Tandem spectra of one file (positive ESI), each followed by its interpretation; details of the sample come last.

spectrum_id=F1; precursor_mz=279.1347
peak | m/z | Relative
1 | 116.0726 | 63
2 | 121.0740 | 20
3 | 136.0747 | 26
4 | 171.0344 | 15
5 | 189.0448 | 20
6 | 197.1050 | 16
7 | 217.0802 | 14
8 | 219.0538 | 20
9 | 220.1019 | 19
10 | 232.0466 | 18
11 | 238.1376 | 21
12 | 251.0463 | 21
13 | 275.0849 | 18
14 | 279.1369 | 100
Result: Tentative composition C14H19N2O4+. This scan alone may not settle the call. It comes off at 1.2 min.

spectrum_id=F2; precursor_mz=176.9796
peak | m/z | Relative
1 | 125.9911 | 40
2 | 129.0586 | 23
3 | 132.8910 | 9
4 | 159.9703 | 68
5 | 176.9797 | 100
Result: Tentative composition C6H2NaO5+. This ion alone may not settle the call. It comes off at 1.2 min.

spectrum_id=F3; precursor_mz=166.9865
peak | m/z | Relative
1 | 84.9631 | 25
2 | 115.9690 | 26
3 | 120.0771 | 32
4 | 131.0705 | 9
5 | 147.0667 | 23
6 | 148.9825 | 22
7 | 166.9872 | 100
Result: Likely inorganic or metal-containing ion. This scan alone may not settle the call. It comes off at 1.2 min.

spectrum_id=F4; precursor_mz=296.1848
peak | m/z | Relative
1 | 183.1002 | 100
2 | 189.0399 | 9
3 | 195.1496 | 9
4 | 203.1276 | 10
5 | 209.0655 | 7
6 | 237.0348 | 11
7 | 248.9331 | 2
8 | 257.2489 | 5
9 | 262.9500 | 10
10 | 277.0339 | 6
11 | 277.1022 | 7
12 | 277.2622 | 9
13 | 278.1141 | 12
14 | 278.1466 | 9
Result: Tentative formulas, best first: C16H26NO4+ 0.09. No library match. It comes off at 1.3 min.

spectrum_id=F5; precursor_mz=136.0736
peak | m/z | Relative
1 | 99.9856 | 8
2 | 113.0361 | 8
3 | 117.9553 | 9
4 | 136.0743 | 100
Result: Tentative composition C6H11NNaO+. This ion alone may not settle the call. It comes off at 1.3 min.

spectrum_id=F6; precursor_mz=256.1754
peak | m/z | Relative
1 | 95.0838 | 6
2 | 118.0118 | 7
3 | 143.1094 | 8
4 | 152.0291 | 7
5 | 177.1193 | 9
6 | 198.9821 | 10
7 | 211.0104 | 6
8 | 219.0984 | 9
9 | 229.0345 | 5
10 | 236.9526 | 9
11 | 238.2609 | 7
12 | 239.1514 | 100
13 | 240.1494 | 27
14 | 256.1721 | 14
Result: Likely pentaethylene glycol, OCCOCCOCCOCCOCCO (C10H22O6, [M+NH4]+). This scan alone may not settle the call. It comes off at 1.3 min.
Fragment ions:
  95.0838 = C7H11+
  239.1514 = C10H23O6+ (NH3 lost)
Candidates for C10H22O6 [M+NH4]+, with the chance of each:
  pentaethylene glycol, OCCOCCOCCOCCOCCO (81%)
  not listed (19%)

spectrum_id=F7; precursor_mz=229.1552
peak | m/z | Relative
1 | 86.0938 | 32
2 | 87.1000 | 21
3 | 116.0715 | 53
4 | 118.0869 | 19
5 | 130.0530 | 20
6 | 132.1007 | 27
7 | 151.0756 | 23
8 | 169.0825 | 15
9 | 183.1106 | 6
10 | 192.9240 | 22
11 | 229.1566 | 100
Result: Likely formula C11H20N2O3 ([M+H]+, ion C11H21N2O3+). It comes off at 1.3 min.
Fragment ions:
  116.0715 = C5H10NO2+
  118.0869 = C5H12NO2+
  132.1007 = C6H14NO2+ (C5H7NO lost)
  151.0756 = C9H11O2+ (C2H10N2O lost)
  229.1566 = C11H21N2O3+ (precursor)
Candidates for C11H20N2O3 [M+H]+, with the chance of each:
  H-Ile-Pro-OH, CCC(C)C(N)C(=O)N1CCCC1C(=O)O (15%)
  Leucylproline, CC(C)CC(N)C(=O)N1CCCC1C(=O)O (9%)
  not listed (76%)

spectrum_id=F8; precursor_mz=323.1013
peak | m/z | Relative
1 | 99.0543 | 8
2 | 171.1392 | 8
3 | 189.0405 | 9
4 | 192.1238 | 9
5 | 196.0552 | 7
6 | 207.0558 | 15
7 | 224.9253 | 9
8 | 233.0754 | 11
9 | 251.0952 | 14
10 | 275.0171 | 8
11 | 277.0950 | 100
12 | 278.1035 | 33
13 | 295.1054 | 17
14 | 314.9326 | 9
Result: Tentative composition C18H15N2O4+. This scan alone may not settle the call. It comes off at 1.4 min.
Fragment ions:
  99.0543 = C4H7N2O+
  207.0558 = C13H7N2O+
  277.0950 = C17H13N2O2+ (CH2O2 lost)
  295.1054 = C17H15N2O3+ (CO lost)
Candidates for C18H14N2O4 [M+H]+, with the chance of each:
  CC(C(=O)O)N1C(=O)c2ccccc2N2C(=O)c3ccccc3C21 (in silico) (12%)
  not listed (88%)

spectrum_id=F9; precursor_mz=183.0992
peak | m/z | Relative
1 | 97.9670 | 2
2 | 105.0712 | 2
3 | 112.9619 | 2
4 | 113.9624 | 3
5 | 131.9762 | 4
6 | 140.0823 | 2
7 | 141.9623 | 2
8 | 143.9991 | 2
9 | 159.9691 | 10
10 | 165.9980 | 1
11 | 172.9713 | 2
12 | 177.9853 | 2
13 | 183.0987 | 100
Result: Likely inorganic or metal-containing ion. It comes off at 1.4 min.

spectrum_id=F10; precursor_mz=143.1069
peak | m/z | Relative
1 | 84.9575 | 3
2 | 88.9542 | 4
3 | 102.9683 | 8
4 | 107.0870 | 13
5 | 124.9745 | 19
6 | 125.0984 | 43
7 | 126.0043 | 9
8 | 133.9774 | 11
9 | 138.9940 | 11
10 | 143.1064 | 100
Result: Composition C8H15O2+; not identified further. It comes off at 1.4 min.

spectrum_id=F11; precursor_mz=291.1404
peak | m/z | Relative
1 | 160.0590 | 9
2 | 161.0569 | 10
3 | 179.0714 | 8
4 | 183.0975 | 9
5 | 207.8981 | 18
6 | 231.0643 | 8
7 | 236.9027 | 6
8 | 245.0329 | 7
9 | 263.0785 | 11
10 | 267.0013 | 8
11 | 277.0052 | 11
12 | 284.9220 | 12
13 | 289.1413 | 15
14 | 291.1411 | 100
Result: Composition C11H24NaO7+; not identified further. This ion alone may not settle the call. It comes off at 1.5 min.

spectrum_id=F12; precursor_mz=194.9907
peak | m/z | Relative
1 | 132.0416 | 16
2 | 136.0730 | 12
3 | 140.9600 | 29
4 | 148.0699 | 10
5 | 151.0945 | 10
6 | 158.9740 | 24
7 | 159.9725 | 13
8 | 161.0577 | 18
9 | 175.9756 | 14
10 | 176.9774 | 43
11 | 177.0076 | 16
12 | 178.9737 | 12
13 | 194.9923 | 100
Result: Tentative composition C6H4NaO6+. This scan alone may not settle the call. It comes off at 1.5 min.

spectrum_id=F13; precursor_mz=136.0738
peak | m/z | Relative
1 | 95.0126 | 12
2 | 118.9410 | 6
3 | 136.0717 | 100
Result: Tentative composition C6H11NNaO+. This ion alone may not settle the call. It comes off at 1.6 min.

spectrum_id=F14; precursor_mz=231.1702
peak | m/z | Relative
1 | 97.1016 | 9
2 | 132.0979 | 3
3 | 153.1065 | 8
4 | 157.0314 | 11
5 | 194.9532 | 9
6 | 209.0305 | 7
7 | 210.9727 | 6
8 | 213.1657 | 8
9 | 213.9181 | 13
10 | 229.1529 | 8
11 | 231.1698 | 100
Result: Tentative composition C11H23N2O3+. This scan alone may not settle the call. It comes off at 1.6 min.

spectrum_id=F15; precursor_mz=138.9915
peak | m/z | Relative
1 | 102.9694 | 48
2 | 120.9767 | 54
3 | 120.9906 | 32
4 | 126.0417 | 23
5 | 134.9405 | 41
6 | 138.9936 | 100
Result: Reads as calcium adduct ion (CaCH7O5+). This scan alone may not settle the call. It comes off at 1.6 min.

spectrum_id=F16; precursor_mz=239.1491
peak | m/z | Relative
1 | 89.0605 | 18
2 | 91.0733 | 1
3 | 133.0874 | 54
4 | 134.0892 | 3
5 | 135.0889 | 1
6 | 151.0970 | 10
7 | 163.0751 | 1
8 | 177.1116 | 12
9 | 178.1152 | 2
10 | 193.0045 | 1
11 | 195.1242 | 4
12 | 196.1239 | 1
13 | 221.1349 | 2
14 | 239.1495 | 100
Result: Likely pentaethylene glycol, OCCOCCOCCOCCOCCO (C10H22O6, [M+H]+). Likely class: Organooxygen compounds. It comes off at 1.8 min.
Fragment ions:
  89.0605 = C4H9O2+ (*CCOCCO)
  133.0874 = C6H13O3+ (*CCOCCOCCO)
  151.0970 = C6H15O4+ (*OCCOCCOCCO)
  177.1116 = C8H17O4+ (*CCOCCOCCOCCO)
  195.1242 = C8H19O5+ (C2H4O lost)
  239.1495 = C10H23O6+ (precursor)
Candidates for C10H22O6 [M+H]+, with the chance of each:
  pentaethylene glycol, OCCOCCOCCOCCOCCO (86%)
  not listed (14%)

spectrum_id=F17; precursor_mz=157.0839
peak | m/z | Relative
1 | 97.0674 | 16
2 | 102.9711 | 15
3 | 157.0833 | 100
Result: Tentative composition C6H14NaO3+. This scan alone may not settle the call. It comes off at 1.9 min.

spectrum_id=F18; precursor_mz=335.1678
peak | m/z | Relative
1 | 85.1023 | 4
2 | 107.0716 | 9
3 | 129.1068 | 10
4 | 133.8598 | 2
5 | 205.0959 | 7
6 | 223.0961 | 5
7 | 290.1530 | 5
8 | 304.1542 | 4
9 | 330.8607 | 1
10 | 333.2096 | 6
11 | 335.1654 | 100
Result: Composition C13H28NaO8+; not identified further. This ion alone may not settle the call. It comes off at 1.9 min.

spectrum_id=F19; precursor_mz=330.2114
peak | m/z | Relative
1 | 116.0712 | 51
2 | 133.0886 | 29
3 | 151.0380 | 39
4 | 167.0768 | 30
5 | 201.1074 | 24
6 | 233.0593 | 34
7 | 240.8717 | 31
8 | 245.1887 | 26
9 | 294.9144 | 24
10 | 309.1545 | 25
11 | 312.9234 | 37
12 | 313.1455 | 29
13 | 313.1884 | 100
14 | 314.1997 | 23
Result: Tentative composition C13H32NO8+. This ion alone may not settle the call. Some main peaks are unassigned, so the spectrum may be mixed. It comes off at 2.0 min.

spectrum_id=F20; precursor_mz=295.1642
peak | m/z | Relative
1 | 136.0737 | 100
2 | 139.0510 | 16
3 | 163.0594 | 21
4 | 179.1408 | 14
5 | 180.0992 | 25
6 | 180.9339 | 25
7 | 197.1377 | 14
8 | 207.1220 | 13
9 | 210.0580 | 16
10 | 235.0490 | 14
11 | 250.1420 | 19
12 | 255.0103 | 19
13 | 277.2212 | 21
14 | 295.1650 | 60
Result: Tentative composition C15H23N2O4+. This scan alone may not settle the call. It comes off at 2.1 min.

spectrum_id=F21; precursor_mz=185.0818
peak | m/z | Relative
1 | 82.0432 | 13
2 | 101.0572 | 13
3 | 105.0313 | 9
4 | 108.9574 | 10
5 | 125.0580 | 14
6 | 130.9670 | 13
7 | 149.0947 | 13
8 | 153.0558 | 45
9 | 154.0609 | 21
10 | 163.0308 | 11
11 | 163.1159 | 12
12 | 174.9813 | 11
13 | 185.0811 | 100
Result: Likely formula C9H12O4 ([M+H]+, ion C9H13O4+). It comes off at 2.2 min.
Fragment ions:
  125.0580 = C7H9O2+ (C2H4O2 lost)
  153.0558 = C8H9O3+ (CH4O lost)
  185.0811 = C9H13O4+ (precursor)
Candidates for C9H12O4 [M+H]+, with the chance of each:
  3,4,5-Trimethoxyphenol, COc1cc(O)cc(OC)c1OC (19%)
  COC(=O)C1=C(O)C(C)C=C(O)C1 (6%)
  2-methoxy-3-methyl-5-methylperoxyphenol, COOc1cc(C)c(OC)c(O)c1 (6%)
  not listed (69%)

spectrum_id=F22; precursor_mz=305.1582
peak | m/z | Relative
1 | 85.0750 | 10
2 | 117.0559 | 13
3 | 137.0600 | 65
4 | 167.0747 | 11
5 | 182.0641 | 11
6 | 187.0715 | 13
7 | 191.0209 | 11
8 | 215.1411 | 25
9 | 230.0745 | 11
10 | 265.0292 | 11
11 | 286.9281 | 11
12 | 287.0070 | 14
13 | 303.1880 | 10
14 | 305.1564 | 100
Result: Composition C12H26NaO7+; not identified further. This ion alone may not settle the call. It comes off at 2.2 min.

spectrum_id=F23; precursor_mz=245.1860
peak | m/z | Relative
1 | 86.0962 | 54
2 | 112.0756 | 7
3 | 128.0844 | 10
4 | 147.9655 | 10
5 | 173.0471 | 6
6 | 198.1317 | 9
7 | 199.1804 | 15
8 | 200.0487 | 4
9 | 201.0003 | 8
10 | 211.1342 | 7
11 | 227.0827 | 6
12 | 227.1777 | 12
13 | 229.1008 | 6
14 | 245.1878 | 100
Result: Likely formula C12H24N2O3 ([M+H]+, ion C12H25N2O3+). Likely class: Carboxylic acids and derivatives. It comes off at 2.2 min.
Fragment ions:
  86.0962 = C5H12N+
  112.0756 = C6H10NO+
  199.1804 = C11H23N2O+ (CH2O2 lost)
  227.1777 = C12H23N2O2+ (H2O lost)
  245.1878 = C12H25N2O3+ (precursor)
Candidates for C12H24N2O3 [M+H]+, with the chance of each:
  H-Leu-Ile-OH, CCC(C)C(NC(=O)C(N)CC(C)C)C(=O)O (6%)
  Leucylleucine, CC(C)CC(N)C(=O)NC(CC(C)C)C(=O)O (6%)
  not listed (88%)

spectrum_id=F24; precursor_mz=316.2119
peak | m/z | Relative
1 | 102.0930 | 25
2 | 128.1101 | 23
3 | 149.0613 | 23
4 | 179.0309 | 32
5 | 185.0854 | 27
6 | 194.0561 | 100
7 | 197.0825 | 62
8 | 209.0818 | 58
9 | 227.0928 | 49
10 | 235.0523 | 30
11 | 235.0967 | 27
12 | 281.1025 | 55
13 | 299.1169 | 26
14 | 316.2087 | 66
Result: Tentative composition C16H30NO5+. This scan alone may not settle the call. Some main peaks are unassigned, so the spectrum may be mixed. It comes off at 2.3 min.

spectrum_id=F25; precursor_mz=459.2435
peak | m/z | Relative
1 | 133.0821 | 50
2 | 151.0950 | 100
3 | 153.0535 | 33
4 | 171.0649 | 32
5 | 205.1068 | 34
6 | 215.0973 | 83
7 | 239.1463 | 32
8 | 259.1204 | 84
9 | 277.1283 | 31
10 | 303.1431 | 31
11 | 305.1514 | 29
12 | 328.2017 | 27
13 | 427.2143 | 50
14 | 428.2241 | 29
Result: Losses from the precursor: CH4O to 427.2143. No confident formula. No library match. It comes off at 2.3 min.

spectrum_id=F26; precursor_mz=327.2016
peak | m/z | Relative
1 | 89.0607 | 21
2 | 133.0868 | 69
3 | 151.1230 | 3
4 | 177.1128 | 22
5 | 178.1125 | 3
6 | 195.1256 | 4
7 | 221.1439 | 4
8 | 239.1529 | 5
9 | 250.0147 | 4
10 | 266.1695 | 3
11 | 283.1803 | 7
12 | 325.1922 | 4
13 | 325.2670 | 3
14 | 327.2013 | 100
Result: Tentatively heptaethylene glycol, OCCOCCOCCOCCOCCOCCOCCO (C14H30O8, [M+H]+). This scan alone may not settle the call. It comes off at 2.3 min.
Fragment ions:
  89.0607 = C4H9O2+
  133.0868 = C6H13O3+
  177.1128 = C8H17O4+
  327.2013 = C14H31O8+ (precursor)
Candidates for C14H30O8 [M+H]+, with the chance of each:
  heptaethylene glycol, OCCOCCOCCOCCOCCOCCOCCO (54%)
  not listed (46%)

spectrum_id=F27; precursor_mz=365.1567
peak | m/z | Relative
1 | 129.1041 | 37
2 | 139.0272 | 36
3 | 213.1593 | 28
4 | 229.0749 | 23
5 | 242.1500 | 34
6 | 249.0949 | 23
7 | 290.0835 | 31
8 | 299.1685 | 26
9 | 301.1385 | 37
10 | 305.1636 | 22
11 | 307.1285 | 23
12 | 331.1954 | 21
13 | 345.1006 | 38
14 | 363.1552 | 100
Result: Losses from the precursor: CH2O2 + H2O to 301.1385. Fragments with one fitting formula: 129.1041 C6H13N2O+. No confident formula. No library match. It comes off at 2.3 min.

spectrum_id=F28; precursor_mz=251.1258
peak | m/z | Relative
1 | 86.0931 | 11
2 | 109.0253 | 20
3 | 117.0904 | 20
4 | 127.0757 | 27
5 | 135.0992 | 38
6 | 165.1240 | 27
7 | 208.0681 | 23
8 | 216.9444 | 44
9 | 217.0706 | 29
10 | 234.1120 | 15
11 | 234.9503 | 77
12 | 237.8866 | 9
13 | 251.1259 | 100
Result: Tentative composition C12H20NaO4+. This scan alone may not settle the call. It comes off at 2.4 min.

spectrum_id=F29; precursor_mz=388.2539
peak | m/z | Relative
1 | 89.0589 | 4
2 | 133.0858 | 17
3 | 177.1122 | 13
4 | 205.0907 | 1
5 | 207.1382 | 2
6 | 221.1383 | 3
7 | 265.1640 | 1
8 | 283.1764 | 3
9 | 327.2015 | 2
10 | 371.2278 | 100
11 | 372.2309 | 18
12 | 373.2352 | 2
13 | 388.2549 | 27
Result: Likely Octaethylene glycol, OCCOCCOCCOCCOCCOCCOCCOCCO (C16H34O9, [M+NH4]+). It comes off at 2.4 min.
Fragment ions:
  89.0589 = C4H9O2+ (*CCOCCO)
  133.0858 = C6H13O3+ (*CCOCCOCCO)
  177.1122 = C8H17O4+ (*CCOCCOCCOCCO)
  371.2278 = C16H35O9+ (NH3 lost)
  388.2549 = C16H38NO9+ (precursor)
Candidates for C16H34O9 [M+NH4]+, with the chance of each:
  Octaethylene glycol, OCCOCCOCCOCCOCCOCCOCCOCCO (89%)
  not listed (11%)

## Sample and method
Sample origin: Homo sapiens
Acquired on: maXis
Study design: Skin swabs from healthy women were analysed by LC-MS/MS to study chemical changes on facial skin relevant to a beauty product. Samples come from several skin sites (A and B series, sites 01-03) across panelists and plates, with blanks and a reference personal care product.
Run details: clinical group: healthy; method: C18 reverse phase, ESI positive, maXis; extract: ethanol-water 1:1; material: facial skin swab
Study: Shiseido skin samples
